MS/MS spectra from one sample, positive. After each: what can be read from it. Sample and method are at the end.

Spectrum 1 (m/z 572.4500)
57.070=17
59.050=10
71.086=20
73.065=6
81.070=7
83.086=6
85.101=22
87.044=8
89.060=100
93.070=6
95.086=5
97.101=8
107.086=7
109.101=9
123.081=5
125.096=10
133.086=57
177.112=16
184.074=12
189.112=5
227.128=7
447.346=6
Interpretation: Ion formula probably C30H63NNaO7+. This ion alone may not settle the call. (p = 0.55). RT 310 s.
Peak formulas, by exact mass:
- 57.070 C4H9+
- 59.050 C3H7O+
- 71.086 C5H11+
- 73.065 C4H9O+
- 81.070 C6H9+
- 83.086 C6H11+
- 85.101 C6H13+
- 87.044 C4H7O2+
- 93.070 C7H9+
- 95.086 C7H11+
- 97.101 C7H13+
- 107.086 C8H11+
- 109.101 C8H13+
- 125.096 C8H13O+
- 189.112 C9H17O4+
- 227.128 C12H19O4+

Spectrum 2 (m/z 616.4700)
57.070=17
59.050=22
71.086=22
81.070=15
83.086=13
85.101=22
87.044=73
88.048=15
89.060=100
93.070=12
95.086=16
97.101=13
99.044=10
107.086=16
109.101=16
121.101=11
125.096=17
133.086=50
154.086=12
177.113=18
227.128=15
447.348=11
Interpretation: Low-mass fragments fit 121.101 C9H13+, 109.101 C8H13+, 107.086 C8H11+, 99.044 C5H7O2+, 97.101 C7H13+, 95.086 C7H11+, 93.070 C7H9+, 89.060 C4H9O2+, 87.044 C4H7O2+, 85.101 C6H13+, 83.086 C6H11+, 81.070 C6H9+, 71.086 C5H11+, 59.050 C3H7O+, 57.070 C4H9+. Often a marker: 89.060 (polyethylene glycol unit); isomers are possible. RT 311 s.

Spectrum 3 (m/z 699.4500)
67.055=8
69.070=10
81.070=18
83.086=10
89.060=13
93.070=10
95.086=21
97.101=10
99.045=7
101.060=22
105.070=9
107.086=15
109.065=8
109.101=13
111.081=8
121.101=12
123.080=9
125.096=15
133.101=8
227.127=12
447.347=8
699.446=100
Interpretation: Low-mass fragments fit 133.101 C10H13+, 125.096 C8H13O+, 121.101 C9H13+, 109.101 C8H13+, 109.065 C7H9O+, 107.086 C8H11+, 105.070 C8H9+, 99.045 C5H7O2+, 97.101 C7H13+, 95.086 C7H11+, 93.070 C7H9+, 89.060 C4H9O2+, 83.086 C6H11+, 81.070 C6H9+, 69.070 C5H9+, 67.055 C5H7+. Often a marker: 89.060 (polyethylene glycol unit); isomers are possible. Tentative formulas, best first: C41H63O9+ (100% of fragment height). RT 311 s.

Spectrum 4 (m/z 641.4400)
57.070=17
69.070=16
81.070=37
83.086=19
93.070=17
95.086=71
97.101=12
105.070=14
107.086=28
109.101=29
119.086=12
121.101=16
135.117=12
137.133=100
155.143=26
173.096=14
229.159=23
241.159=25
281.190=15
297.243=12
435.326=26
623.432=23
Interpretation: Ion formula probably C39H61O7+. This ion alone may not settle the call. (p = 0.79). RT 311 s.
Peak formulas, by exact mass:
- 57.070 C4H9+
- 69.070 C5H9+
- 81.070 C6H9+
- 83.086 C6H11+
- 93.070 C7H9+
- 95.086 C7H11+
- 97.101 C7H13+
- 105.070 C8H9+
- 107.086 C8H11+
- 109.101 C8H13+
- 119.086 C9H11+
- 121.101 C9H13+
- 135.117 C10H15+
- 137.133 C10H17+
- 155.143 C10H19O+
- 173.096 C12H13O+
- 229.159 C16H21O+
- 241.159 C17H21O+
- 281.190 C20H25O+
- 297.243 C18H33O3+
- 435.326 C30H43O2+
- 623.432 C39H59O6+ loss of H2O

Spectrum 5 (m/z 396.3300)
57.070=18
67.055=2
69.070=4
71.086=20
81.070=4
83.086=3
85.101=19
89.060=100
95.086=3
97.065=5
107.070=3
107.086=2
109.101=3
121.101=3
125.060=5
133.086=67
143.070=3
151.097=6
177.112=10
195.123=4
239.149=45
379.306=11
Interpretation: Tentatively 2-[2-[2-[2-(2-decoxyethoxy)ethoxy]ethoxy]ethoxy]ethanol, CCCCCCCCCCOCCOCCOCCOCCOCCO or a related isomer (C20H42O6, [M+NH4]+). Likely class: Organooxygen compounds. (p = 0.51). RT 311 s.
Chance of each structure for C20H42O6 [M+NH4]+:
- 2-[2-[2-[2-(2-decoxyethoxy)ethoxy]ethoxy]ethoxy]ethanol, CCCCCCCCCCOCCOCCOCCOCCOCCO 0.51
- CCCCC(C)CCCCOCCOCCOCCOCCOCCO 0.06
- CCCCCCC(C)CCOCCOCCOCCOCCOCCO 0.05
- CC(C)CCCCCCCOCCOCCOCCOCCOCCO 0.04
- CCCCCC(C)CCCOCCOCCOCCOCCOCCO 0.04
- none of these 0.30
Peak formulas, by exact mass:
- 57.070 C4H9+
- 69.070 C5H9+
- 71.086 C5H11+
- 81.070 C6H9+
- 85.101 C6H13+
- 89.060 C4H9O2+
- 97.065 C6H9O+
- 125.060 C7H9O2+
- 133.086 C6H13O3+
- 151.097 C6H15O4+
- 177.112 C8H17O4+
- 195.123 C8H19O5+
- 239.149 C10H23O6+
- 379.306 C20H43O6+ loss of NH3

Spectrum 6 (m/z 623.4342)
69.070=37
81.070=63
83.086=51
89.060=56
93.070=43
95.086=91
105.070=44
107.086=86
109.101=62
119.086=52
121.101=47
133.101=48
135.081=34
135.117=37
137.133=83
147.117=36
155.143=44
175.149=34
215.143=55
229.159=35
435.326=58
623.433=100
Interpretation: Low-mass fragments fit 155.143 C10H19O+, 147.117 C11H15+, 137.133 C10H17+, 135.117 C10H15+, 135.081 C9H11O+, 133.101 C10H13+, 121.101 C9H13+, 119.086 C9H11+, 109.101 C8H13+, 107.086 C8H11+, 105.070 C8H9+, 95.086 C7H11+, 93.070 C7H9+, 89.060 C4H9O2+, 83.086 C6H11+, 81.070 C6H9+, 69.070 C5H9+. Often a marker: 89.060 (polyethylene glycol unit); isomers are possible. Tentative formulas, best first: C33H59N4O7+ (100% of fragment height). RT 312 s.

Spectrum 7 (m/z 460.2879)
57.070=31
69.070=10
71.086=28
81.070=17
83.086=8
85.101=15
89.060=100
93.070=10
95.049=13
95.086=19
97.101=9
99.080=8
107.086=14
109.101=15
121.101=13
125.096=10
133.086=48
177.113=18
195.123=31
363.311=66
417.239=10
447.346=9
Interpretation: C23H42NO8+; most likely C23H38O8 as [M+NH4]+. No structure assigned. This scan alone may not settle the call. (p = 0.77). RT 312 s.
Chance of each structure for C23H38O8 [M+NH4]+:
- CC1(C)COC(=O)CCCCC(=O)OCCCCCCOC(=O)CCCCC(=O)OC1 0.12
- CC1(C)CCOC(=O)CCCCC(=O)OCC(C)(C)COC(=O)CCCCC(=O)OC1 (in silico) 0.08
- none of these 0.80
Peak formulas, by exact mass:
- 57.070 C4H9+
- 69.070 C5H9+
- 71.086 C5H11+
- 81.070 C6H9+
- 83.086 C6H11+
- 85.101 C6H13+
- 89.060 C4H9O2+
- 93.070 C7H9+
- 95.049 C6H7O+
- 95.086 C7H11+
- 97.101 C7H13+
- 99.080 C6H11O+
- 107.086 C8H11+
- 109.101 C8H13+
- 121.101 C9H13+
- 125.096 C8H13O+
- 133.086 C6H13O3+
- 177.113 C8H17O4+
- 195.123 C8H19O5+

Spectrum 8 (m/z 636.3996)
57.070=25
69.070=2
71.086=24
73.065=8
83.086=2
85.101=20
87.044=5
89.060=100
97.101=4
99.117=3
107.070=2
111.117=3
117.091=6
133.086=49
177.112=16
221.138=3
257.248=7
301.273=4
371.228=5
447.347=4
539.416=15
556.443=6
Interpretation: C28H62NO12S+; most likely C28H58O12S as [M+NH4]+. No structure assigned. Likely class: Organic sulfuric acids and derivatives. (p = 0.82). RT 313 s.
Chance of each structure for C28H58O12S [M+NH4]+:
- CCCCCCCCCCCCOCCOCCOCCOCCOCCOCCOCCOCCOS(=O)(=O)O 0.50
- none of these 0.50
Peak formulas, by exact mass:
- 57.070 C4H9+
- 71.086 C5H11+
- 73.065 C4H9O+
- 85.101 C6H13+
- 87.044 C4H7O2+
- 89.060 C4H9O2+
- 97.101 C7H13+
- 117.091 C6H13O2+
- 133.086 C6H13O3+
- 177.112 C8H17O4+
- 257.248 C16H33O2+
- 301.273 C18H37O3+
- 371.228 C16H35O9+
- 539.416 C28H59O9+ loss of H3NO3S

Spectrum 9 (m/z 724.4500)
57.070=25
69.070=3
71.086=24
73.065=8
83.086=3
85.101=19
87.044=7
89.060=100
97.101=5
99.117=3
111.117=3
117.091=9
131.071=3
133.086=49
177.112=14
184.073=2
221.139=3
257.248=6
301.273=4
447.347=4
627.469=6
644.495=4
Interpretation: C32H70NO14S+; most likely C32H66O14S as [M+NH4]+. No structure assigned. (p = 0.73). RT 313 s.
Chance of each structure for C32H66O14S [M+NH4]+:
- CCCCCCCCCCCCOCCOCCOCCOCCOCCOCCOCCOCCOCCOCCOS(=O)(=O)O 0.43
- none of these 0.57
Peak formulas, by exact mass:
- 57.070 C4H9+
- 71.086 C5H11+
- 73.065 C4H9O+
- 85.101 C6H13+
- 87.044 C4H7O2+
- 89.060 C4H9O2+
- 97.101 C7H13+
- 117.091 C6H13O2+
- 133.086 C6H13O3+
- 177.112 C8H17O4+
- 257.248 C16H33O2+
- 301.273 C18H37O3+
- 627.469 C32H67O11+ loss of H3NO3S

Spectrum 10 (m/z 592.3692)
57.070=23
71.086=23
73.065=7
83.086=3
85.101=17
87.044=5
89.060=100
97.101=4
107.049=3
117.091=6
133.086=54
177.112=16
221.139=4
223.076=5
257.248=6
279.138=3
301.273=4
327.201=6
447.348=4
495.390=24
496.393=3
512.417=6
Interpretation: Tentatively CCCCCCCCCCCCOCCOCCOCCOCCOCCOCCOCCOS(=O)(=O)O or a related isomer (C26H54O11S, [M+NH4]+). Likely class: Organic sulfuric acids and derivatives. (p = 0.54). RT 314 s.
Chance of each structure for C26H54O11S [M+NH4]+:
- CCCCCCCCCCCCOCCOCCOCCOCCOCCOCCOCCOS(=O)(=O)O 0.54
- none of these 0.46
Peak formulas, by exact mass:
- 57.070 C4H9+
- 71.086 C5H11+
- 73.065 C4H9O+
- 85.101 C6H13+
- 87.044 C4H7O2+
- 89.060 C4H9O2+
- 97.101 C7H13+
- 117.091 C6H13O2+
- 133.086 C6H13O3+
- 177.112 C8H17O4+
- 221.139 C10H21O5+
- 223.076 C15H11O2+
- 257.248 C16H33O2+
- 301.273 C18H37O3+
- 327.201 C14H31O8+
- 447.348 C25H51O4S+
- 495.390 C26H55O8+ loss of H3NO3S

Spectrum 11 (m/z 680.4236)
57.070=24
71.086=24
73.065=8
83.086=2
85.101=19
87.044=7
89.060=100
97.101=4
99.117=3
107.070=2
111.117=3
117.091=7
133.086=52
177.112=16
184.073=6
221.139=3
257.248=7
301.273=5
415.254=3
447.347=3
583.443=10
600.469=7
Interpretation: Tentatively CCCCCCCCCCCCOCCOCCOCCOCCOCCOCCOCCOCCOCCOS(=O)(=O)O or a related isomer (C30H62O13S, [M+NH4]+). Likely class: Organic sulfuric acids and derivatives. (p = 0.56). RT 314 s.
Chance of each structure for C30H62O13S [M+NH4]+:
- CCCCCCCCCCCCOCCOCCOCCOCCOCCOCCOCCOCCOCCOS(=O)(=O)O 0.56
- none of these 0.44
Peak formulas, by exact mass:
- 57.070 C4H9+
- 71.086 C5H11+
- 73.065 C4H9O+
- 85.101 C6H13+
- 87.044 C4H7O2+
- 89.060 C4H9O2+
- 97.101 C7H13+
- 117.091 C6H13O2+
- 133.086 C6H13O3+
- 177.112 C8H17O4+
- 257.248 C16H33O2+
- 301.273 C18H37O3+
- 583.443 C30H63O10+ loss of H3NO3S

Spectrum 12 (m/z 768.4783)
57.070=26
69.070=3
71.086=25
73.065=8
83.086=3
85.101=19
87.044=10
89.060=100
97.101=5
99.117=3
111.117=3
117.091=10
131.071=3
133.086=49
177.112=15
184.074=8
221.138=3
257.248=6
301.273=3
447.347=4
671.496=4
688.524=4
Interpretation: Ion formula probably C34H74NO15S+. (p = 0.58). RT 314 s.
Chance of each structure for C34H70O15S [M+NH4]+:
- CCCCCCCCCCCCOCCOCCOCCOCCOCCOCCOCCOCCOCCOCCOCCOS(=O)(=O)O 0.49
- none of these 0.51
Peak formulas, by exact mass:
- 57.070 C4H9+
- 71.086 C5H11+
- 73.065 C4H9O+
- 85.101 C6H13+
- 87.044 C4H7O2+
- 89.060 C4H9O2+
- 97.101 C7H13+
- 117.091 C6H13O2+
- 133.086 C6H13O3+
- 177.112 C8H17O4+
- 257.248 C16H33O2+

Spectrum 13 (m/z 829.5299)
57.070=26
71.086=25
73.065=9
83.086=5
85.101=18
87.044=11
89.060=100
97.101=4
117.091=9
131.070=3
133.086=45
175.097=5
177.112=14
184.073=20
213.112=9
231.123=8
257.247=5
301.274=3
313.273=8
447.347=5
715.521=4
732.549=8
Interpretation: Low-mass fragments fit 89.060 C4H9O2+, 87.044 C4H7O2+, 85.101 C6H13+, 83.086 C6H11+, 73.065 C4H9O+, 71.086 C5H11+, 57.070 C4H9+. Often a marker: 89.060 (polyethylene glycol unit); isomers are possible. RT 315 s.

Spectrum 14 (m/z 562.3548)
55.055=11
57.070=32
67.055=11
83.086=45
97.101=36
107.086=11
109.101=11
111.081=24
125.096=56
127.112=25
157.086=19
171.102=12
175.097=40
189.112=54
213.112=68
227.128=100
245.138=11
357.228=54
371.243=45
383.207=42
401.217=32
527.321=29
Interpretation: Ion formula probably C28H52NO10+. RT 315 s.
Peak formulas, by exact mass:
- 55.055 C4H7+
- 57.070 C4H9+
- 67.055 C5H7+
- 83.086 C6H11+
- 97.101 C7H13+
- 107.086 C8H11+
- 109.101 C8H13+
- 111.081 C7H11O+
- 125.096 C8H13O+
- 127.112 C8H15O+
- 157.086 C8H13O3+
- 171.102 C9H15O3+
- 175.097 C8H15O4+
- 189.112 C9H17O4+
- 213.112 C11H17O4+
- 227.128 C12H19O4+
- 245.138 C12H21O5+
- 357.228 C19H33O6+
- 371.243 C20H35O6+
- 401.217 C20H33O8+
- 527.321 C28H47O9+ loss of H2O + NH3

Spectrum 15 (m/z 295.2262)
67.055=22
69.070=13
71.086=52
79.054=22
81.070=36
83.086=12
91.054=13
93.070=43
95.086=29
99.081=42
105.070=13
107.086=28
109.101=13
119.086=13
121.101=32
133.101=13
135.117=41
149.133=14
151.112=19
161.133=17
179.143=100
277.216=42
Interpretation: C18H31O3+; most likely C18H30O3 as [M+H]+. No structure assigned. Likely class: Fatty Acyls. (p = 0.95). RT 315 s.
Peak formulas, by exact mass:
- 67.055 C5H7+
- 69.070 C5H9+
- 71.086 C5H11+
- 79.054 C6H7+
- 81.070 C6H9+
- 83.086 C6H11+
- 91.054 C7H7+
- 93.070 C7H9+
- 95.086 C7H11+
- 99.081 C6H11O+
- 105.070 C8H9+
- 107.086 C8H11+
- 109.101 C8H13+
- 119.086 C9H11+
- 121.101 C9H13+
- 133.101 C10H13+
- 135.117 C10H15+
- 149.133 C11H17+
- 151.112 C10H15O+
- 161.133 C12H17+
- 179.143 C12H19O+
- 277.216 C18H29O2+ loss of H2O

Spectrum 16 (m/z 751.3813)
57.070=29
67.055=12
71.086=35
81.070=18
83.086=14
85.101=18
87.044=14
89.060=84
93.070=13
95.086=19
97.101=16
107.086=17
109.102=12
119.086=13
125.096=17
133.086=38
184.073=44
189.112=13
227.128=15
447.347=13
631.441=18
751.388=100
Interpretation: Low-mass fragments fit 125.096 C8H13O+, 119.086 C9H11+, 109.102 C8H13+, 107.086 C8H11+, 97.101 C7H13+, 95.086 C7H11+, 93.070 C7H9+, 89.060 C4H9O2+, 87.044 C4H7O2+, 85.101 C6H13+, 83.086 C6H11+, 81.070 C6H9+, 71.086 C5H11+, 67.055 C5H7+, 57.070 C4H9+. Often a marker: 89.060 (polyethylene glycol unit); isomers are possible. RT 315 s.

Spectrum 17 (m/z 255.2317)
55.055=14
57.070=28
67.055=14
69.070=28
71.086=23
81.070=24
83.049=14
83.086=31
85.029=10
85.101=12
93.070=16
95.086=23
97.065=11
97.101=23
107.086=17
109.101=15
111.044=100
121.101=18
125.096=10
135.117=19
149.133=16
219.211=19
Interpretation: The ion is C16H31O2+. Likely class: Fatty Acyls. (p = 1.00). RT 317 s.
Peak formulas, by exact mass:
- 55.055 C4H7+
- 57.070 C4H9+
- 67.055 C5H7+
- 69.070 C5H9+
- 71.086 C5H11+
- 81.070 C6H9+
- 83.049 C5H7O+
- 83.086 C6H11+
- 85.029 C4H5O2+
- 85.101 C6H13+
- 93.070 C7H9+
- 95.086 C7H11+
- 97.065 C6H9O+
- 97.101 C7H13+
- 107.086 C8H11+
- 109.101 C8H13+
- 121.101 C9H13+
- 125.096 C8H13O+
- 135.117 C10H15+
- 219.211 C16H27+ loss of 2 H2O

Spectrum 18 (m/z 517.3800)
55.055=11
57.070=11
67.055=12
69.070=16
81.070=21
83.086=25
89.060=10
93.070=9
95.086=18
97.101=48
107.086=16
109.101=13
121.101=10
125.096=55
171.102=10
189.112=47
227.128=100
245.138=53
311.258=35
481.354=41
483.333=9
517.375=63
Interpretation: Low-mass fragments fit 171.102 C9H15O3+, 121.101 C9H13+, 109.101 C8H13+, 107.086 C8H11+, 97.101 C7H13+, 95.086 C7H11+, 93.070 C7H9+, 89.060 C4H9O2+, 83.086 C6H11+, 81.070 C6H9+, 69.070 C5H9+, 67.055 C5H7+, 57.070 C4H9+, 55.055 C4H7+. RT 317 s.

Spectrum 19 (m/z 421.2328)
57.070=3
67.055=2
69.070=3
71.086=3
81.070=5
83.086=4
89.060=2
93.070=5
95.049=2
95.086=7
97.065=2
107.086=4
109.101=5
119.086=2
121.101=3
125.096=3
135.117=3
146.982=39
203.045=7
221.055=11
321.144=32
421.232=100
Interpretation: [M+Na]+ of C18H39O7P: Tri(butoxyethyl)phosphate, CCCCOCCOP(=O)(OCCOCCCC)OCCOCCCC, or an isomer much like it. Likely class: Organic phosphoric acids and derivatives. This scan alone may not settle the call. (p = 0.93). RT 317 s.
Chance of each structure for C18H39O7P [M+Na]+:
- Tri(butoxyethyl)phosphate, CCCCOCCOP(=O)(OCCOCCCC)OCCOCCCC 0.40
- none of these 0.60
Peak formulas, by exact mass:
- 57.070 C4H9+
- 67.055 C5H7+
- 69.070 C5H9+
- 71.086 C5H11+
- 81.070 C6H9+
- 83.086 C6H11+
- 89.060 C4H9O2+
- 93.070 C7H9+
- 95.049 C6H7O+
- 95.086 C7H11+
- 97.065 C6H9O+
- 107.086 C8H11+
- 109.101 C8H13+
- 119.086 C9H11+
- 121.101 C9H13+
- 125.096 C8H13O+
- 135.117 C10H15+
- 146.982 C2H5NaO4P+
- 203.045 C6H13NaO4P+
- 221.055 C6H15NaO5P+
- 321.144 C12H27NaO6P+
- 421.232 precursor

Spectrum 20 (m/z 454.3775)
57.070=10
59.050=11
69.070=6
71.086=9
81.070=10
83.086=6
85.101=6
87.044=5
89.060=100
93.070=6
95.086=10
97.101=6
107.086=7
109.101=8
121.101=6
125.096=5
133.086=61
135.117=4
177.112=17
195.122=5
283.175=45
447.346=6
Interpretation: Low-mass fragments fit 121.101 C9H13+, 109.101 C8H13+, 107.086 C8H11+, 97.101 C7H13+, 95.086 C7H11+, 93.070 C7H9+, 89.060 C4H9O2+, 85.101 C6H13+, 83.086 C6H11+, 81.070 C6H9+, 71.086 C5H11+, 69.070 C5H9+, 59.050 C3H7O+, 57.070 C4H9+. Often a marker: 89.060 (polyethylene glycol unit); isomers are possible. RT 318 s.

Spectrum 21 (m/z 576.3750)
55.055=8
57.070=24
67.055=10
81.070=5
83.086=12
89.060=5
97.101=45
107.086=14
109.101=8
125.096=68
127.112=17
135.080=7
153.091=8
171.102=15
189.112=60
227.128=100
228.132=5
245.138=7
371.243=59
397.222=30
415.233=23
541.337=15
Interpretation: Ion formula probably C29H54NO10+. RT 319 s.
Peak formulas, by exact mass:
- 55.055 C4H7+
- 57.070 C4H9+
- 67.055 C5H7+
- 81.070 C6H9+
- 83.086 C6H11+
- 89.060 C4H9O2+
- 97.101 C7H13+
- 107.086 C8H11+
- 109.101 C8H13+
- 125.096 C8H13O+
- 127.112 C8H15O+
- 135.080 C9H11O+
- 153.091 C9H13O2+
- 171.102 C9H15O3+
- 189.112 C9H17O4+
- 227.128 C12H19O4+
- 245.138 C12H21O5+
- 371.243 C20H35O6+
- 415.233 C21H35O8+
- 541.337 C29H49O9+ loss of H2O + NH3

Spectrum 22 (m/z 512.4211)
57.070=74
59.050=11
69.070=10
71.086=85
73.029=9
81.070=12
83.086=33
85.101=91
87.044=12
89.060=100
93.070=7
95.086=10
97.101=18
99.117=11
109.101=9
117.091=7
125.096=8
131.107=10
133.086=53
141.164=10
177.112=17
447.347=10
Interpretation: Low-mass fragments fit 141.164 C10H21+, 109.101 C8H13+, 99.117 C7H15+, 97.101 C7H13+, 95.086 C7H11+, 93.070 C7H9+, 89.060 C4H9O2+, 87.044 C4H7O2+, 85.101 C6H13+, 83.086 C6H11+, 81.070 C6H9+, 73.029 C3H5O2+, 71.086 C5H11+, 69.070 C5H9+, 59.050 C3H7O+, 57.070 C4H9+. Often a marker: 89.060 (polyethylene glycol unit); isomers are possible. RT 319 s.

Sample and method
Organism or sample type: Homo sapiens
Instrument: Q Exactive
Run details: clinical group: healthy; extract: ethanol-water (9:1); material: vagina; method: C18 positive ESI, Q Exactive
Title: Amerindians UrbanizationGradient
